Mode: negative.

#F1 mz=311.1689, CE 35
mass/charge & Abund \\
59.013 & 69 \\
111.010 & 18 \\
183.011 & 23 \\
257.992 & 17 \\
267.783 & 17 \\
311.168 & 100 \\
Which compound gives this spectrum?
Ranked ion formulas (unconfirmed): C17H27O3S- (score 0.13, explains 51%). The spectrum may be mixed. tR 14.8 min.

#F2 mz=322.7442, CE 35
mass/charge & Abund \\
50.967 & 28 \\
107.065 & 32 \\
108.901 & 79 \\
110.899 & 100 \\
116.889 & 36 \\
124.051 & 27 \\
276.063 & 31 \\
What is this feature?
Reads as inorganic or metal-containing ion. Estimated probability 0.65. tR 21.8 min.

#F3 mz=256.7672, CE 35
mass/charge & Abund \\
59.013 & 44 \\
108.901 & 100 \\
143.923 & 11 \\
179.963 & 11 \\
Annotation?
Reads as inorganic or metal-containing ion. Estimated probability 0.65. The spectrum may be mixed. tR 22.4 min.

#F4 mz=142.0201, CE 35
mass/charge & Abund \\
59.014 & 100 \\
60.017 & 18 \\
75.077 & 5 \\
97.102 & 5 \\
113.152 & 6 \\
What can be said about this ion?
No annotation. tR 11.9 min.

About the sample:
Source: Vibrio cholerae
Mass spectrometer: Thermo Fusion Orbitrap
Sample: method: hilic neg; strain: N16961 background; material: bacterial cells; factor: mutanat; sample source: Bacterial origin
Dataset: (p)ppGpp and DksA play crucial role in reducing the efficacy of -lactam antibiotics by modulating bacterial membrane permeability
